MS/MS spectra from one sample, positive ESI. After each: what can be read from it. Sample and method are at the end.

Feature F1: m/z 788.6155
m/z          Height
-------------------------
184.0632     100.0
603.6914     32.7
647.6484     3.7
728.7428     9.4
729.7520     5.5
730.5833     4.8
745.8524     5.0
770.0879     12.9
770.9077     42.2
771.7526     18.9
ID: Tentative composition C44H87NO8P+. This scan alone may not settle the call. Observed at 5368 s.

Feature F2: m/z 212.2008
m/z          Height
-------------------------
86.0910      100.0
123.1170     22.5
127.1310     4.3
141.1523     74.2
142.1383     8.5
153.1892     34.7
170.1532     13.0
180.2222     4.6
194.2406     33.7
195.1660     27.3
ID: Ion C13H26NO+, likely [M+H]+ of C13H25NO; structure open. Much of the strong signal is not assigned to this ion. Observed at 5363 s.

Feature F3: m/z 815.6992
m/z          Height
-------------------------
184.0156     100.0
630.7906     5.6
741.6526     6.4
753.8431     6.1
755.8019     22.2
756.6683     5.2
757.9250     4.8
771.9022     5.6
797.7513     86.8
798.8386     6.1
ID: Tentatively the lipid SM 42:1;O2 (C47H95N2O6P, [M+H]+). Observed at 5342 s.

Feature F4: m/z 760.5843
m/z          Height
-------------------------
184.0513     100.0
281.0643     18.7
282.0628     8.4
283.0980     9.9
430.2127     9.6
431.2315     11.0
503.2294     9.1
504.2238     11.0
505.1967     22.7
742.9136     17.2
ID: Tentative composition C42H83NO8P+. Class: Glycerophospholipids. Confidence 0.85. Observed at 5390 s.

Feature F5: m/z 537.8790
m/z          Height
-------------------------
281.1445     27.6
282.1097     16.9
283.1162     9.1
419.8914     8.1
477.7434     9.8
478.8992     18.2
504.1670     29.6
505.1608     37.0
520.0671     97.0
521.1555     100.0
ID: Likely inorganic or metal-containing ion. This scan alone may not settle the call. Confidence 0.78. Observed at 5373 s.

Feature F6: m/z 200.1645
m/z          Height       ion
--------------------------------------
97.0758      3.4
98.0964      15.0         C6H12N+ (loss of C5H10O2)
99.0804      3.5
116.1069     86.4         C6H14NO+ (loss of C5H8O)
139.1228     38.7
140.1067     11.0         C8H14NO+ (loss of C3H8O)
140.1261     20.6
158.1173     100.0        C8H16NO2+ (loss of C3H6)
200.1643     39.9         C11H22NO2+ (precursor)
ID: Ion C11H22NO2+, likely [M+H]+ of C11H21NO2; structure open. Confidence 0.74. Observed at 5371 s.

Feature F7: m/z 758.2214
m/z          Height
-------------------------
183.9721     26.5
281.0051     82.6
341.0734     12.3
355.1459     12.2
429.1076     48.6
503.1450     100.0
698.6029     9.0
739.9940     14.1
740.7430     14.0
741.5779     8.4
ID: Likely siloxane background ion. This scan alone may not settle the call. Confidence 0.93. Observed at 5398 s.

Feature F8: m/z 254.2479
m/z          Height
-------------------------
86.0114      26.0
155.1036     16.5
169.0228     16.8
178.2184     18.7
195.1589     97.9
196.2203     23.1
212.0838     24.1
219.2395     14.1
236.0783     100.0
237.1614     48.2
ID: Tentative composition C16H32NO+. This scan alone may not settle the call. Much of the strong signal is not assigned to this ion. Observed at 5399 s.

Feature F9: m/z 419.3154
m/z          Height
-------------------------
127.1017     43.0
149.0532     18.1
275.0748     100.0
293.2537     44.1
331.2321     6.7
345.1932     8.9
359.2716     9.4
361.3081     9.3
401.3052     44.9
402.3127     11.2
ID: Tentative composition C26H43O4+. This scan alone may not settle the call. Much of the strong signal is not assigned to this ion. Observed at 5392 s.

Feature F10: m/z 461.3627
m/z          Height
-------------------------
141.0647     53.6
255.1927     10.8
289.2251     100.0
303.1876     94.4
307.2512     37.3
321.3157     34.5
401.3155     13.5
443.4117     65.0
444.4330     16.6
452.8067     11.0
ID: Tentative composition C29H49O4+. This scan alone may not settle the call. Much of the strong signal is not assigned to this ion. Observed at 5358 s.

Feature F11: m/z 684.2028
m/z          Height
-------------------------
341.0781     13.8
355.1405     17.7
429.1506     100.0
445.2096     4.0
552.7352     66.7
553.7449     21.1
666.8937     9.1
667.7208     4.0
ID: Likely siloxane background ion. This scan alone may not settle the call. Confidence 0.93. Observed at 5339 s.

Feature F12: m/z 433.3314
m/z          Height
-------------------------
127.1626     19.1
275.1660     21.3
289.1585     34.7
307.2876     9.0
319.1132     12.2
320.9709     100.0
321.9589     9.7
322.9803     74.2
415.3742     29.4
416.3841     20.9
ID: Tentative composition C27H45O4+. Much of the strong signal is not assigned to this ion. Observed at 5384 s.

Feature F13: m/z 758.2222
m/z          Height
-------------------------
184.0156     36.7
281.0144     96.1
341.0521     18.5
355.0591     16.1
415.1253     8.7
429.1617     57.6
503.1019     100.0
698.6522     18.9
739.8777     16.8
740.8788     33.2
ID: Likely siloxane background ion. This scan alone may not settle the call. Confidence 0.93. Observed at 5330 s.

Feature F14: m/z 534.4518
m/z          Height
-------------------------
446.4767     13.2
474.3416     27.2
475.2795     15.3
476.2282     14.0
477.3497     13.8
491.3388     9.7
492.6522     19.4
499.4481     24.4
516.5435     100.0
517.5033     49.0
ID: Tentative composition C33H60NO4+. This scan alone may not settle the call. Observed at 5380 s.

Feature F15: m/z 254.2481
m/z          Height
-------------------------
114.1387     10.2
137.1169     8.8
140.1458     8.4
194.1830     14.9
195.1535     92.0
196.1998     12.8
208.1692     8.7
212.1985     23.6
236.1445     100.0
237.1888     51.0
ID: Tentative composition C16H32NO+. This scan alone may not settle the call. Much of the strong signal is not assigned to this ion. Observed at 5334 s.

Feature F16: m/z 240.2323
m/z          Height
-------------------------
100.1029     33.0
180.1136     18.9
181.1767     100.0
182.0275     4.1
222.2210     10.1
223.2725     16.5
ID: Tentative composition C15H30NO+. Much of the strong signal is not assigned to this ion. Observed at 5382 s.

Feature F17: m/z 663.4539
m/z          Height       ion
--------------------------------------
439.2029     11.7         C26H32O4P+
495.2650     100.0        C30H40O4P+ (loss of C12H24)
551.3280     79.2         C34H48O4P+ (loss of C8H16)
607.3904     22.7         C38H56O4P+ (loss of C4H8)
663.4544     3.2          C42H64O4P+ (precursor)
ID: [M+H]+ of C42H63O4P; probably Tris(2,4-di-tert-butylphenyl)phosphate, CC(C)(C)c1ccc(OP(=O)(Oc2ccc(C(C)(C)C)cc2C(C)(C)C)Oc2ccc(C(C)(C)C)cc2C(C)(C)C)c(C(C)(C)C)c1 or a near isomer. Class: Organic phosphoric acids and derivatives. Confidence 0.75. Observed at 5396 s.
Structure candidates for C42H63O4P [M+H]+, most likely first: 0.49 Tris(2,4-di-tert-butylphenyl)phosphate, CC(C)(C)c1ccc(OP(=O)(Oc2ccc(C(C)(C)C)cc2C(C)(C)C)Oc2ccc(C(C)(C)C)cc2C(C)(C)C)c(C(C)(C)C)c1; 0.04 tris(3,5-ditert-butylphenyl) phosphate, CC(C)(C)c1cc(OP(=O)(Oc2cc(C(C)(C)C)cc(C(C)(C)C)c2)Oc2cc(C(C)(C)C)cc(C(C)(C)C)c2)cc(C(C)(C)C)c1; 0.47 not listed

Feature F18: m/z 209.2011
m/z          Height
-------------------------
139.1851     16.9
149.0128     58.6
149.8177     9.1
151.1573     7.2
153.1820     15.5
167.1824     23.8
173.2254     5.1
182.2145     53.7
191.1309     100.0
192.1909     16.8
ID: Composition C13H25N2+; not identified further. This scan alone may not settle the call. Much of the strong signal is not assigned to this ion. Observed at 5388 s.

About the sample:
Species: Homo sapiens
Mass spectrometer: LTQ Orbitrap Velos
This injection: material: primary lung fibroblasts; method: lipidomics LC-MS/MS, HSST3 column, positive mode; time: 48 h; treatment: icMERS-CoV infection
Data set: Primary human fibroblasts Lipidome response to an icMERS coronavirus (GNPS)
